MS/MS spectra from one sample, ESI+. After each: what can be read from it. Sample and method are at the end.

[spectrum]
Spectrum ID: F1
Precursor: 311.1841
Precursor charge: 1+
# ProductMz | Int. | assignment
83.049 | 64 | C5H7O+
111.044 | 23 | 
153.055 | 91 | C8H9O3+
181.049 | 52 | C9H9O4+
209.117 | 999 | C12H17O3+
237.112 | 865 | C13H17O4+
255.123 | 153 | C13H19O5+
293.174 | 76 | C17H25O4+
311.185 | 49 | precursor
ID: Ion C17H27O5+, likely [M+H]+ of C17H26O5; structure open. RT = 4.6 min

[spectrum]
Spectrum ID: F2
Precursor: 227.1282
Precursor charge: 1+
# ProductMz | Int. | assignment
83.086 | 999 | C6H11+
90.977 | 400 | 
100.112 | 164 | 
209.165 | 53 | 
ID: Tentatively 1,6-Bis(acryloyloxy)hexane, C=CC(=O)OCCCCCCOC(=O)C=C or a related isomer (C12H18O4, [M+H]+). RT = 4.8 min.
Structure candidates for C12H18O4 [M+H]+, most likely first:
  38% 1,6-Bis(acryloyloxy)hexane, C=CC(=O)OCCCCCCOC(=O)C=C
  3% (3-methyl-5-prop-2-enoyloxypentyl) prop-2-enoate, C=CC(=O)OCCC(C)CCOC(=O)C=C
  3% 5-prop-2-enoyloxyhexyl prop-2-enoate, C=CC(=O)OCCCCC(C)OC(=O)C=C
  56% other

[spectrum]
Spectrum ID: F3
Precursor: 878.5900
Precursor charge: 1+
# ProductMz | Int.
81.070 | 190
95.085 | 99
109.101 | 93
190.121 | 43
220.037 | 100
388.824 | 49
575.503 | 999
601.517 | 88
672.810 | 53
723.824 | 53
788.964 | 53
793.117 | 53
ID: Low-mass fragments fit 109.101 C8H13+, 95.085 C7H11+, 81.070 C6H9+. Formula: undetermined. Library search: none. RT = 5.1 min

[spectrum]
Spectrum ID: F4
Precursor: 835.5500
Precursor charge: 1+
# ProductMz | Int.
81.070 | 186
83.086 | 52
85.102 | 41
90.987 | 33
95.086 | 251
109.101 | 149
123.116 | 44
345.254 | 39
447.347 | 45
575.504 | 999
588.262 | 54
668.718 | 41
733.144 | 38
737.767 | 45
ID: Low-mass fragments fit 109.101 C8H13+, 95.086 C7H11+, 83.086 C6H11+, 81.070 C6H9+. Formula: undetermined. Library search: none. RT = 5.1 min

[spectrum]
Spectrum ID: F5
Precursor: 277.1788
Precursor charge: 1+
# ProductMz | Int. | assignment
87.044 | 160 | C4H7O2+
147.044 | 809 | C9H7O2+ coumaroyl acylium
165.055 | 999 | C9H9O3+
172.097 | 287 | 
203.107 | 220 | C13H15O2+
221.117 | 466 | C13H17O3+ from *c1cc(C=CC(=O)O)cc(C(C)(C)C)c1O
259.170 | 68 | C17H23O2+
277.180 | 57 | precursor
ID: [M+H]+ of C17H24O3, probably 3,5-Di-tert-butyl-4-hydroxycinnamic acid, (E)-, CC(C)(C)c1cc(C=CC(=O)O)cc(C(C)(C)C)c1O. Likely class: Cinnamic acids and derivatives. RT = 5.1 min.
Structure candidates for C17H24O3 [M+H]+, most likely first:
  71% 3,5-Di-tert-butyl-4-hydroxycinnamic acid, (E)-, CC(C)(C)c1cc(C=CC(=O)O)cc(C(C)(C)C)c1O
  29% other

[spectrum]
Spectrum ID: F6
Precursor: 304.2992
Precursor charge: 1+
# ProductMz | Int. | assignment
91.054 | 407 | C7H7+
212.237 | 230 | C14H30N+
304.299 | 999 | precursor
ID: [M]+ of C21H38N: Benzododecinium, CCCCCCCCCCCC[N+](C)(C)Cc1ccccc1, or an isomer much like it. RT = 5.1 min.
Structure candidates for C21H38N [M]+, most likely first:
  97% Benzododecinium, CCCCCCCCCCCC[N+](C)(C)Cc1ccccc1
  3% other

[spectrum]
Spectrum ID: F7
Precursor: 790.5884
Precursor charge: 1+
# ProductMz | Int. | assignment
95.047 | 54 | 
99.081 | 55 | C6H11O+
115.075 | 117 | C6H11O2+
117.091 | 999 | C6H13O2+
140.139 | 48 | 
175.133 | 475 | C9H19O3+
184.073 | 83 | 
233.173 | 102 | 
422.179 | 57 | 
ID: [M+NH4]+ of C39H80O14, probably CC(O)COC(C)COC(C)COC(C)COC(C)COC(C)COC(C)COC(C)COC(C)COC(C)COC(C)COC(C)COC(C)CO. Likely class: Organooxygen compounds. RT = 5.1 min.
Structure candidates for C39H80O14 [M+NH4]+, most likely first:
  74% CC(O)COC(C)COC(C)COC(C)COC(C)COC(C)COC(C)COC(C)COC(C)COC(C)COC(C)COC(C)COC(C)CO
  26% other

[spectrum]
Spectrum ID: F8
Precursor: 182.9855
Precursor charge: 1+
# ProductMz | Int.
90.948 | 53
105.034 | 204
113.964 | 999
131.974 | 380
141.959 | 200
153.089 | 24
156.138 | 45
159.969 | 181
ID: Reads as inorganic or metal-containing ion. RT = 4.6 min

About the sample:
Instrument: Q-Exactive
Run type: blank
Dataset: Corn Time Laps II
Keywords: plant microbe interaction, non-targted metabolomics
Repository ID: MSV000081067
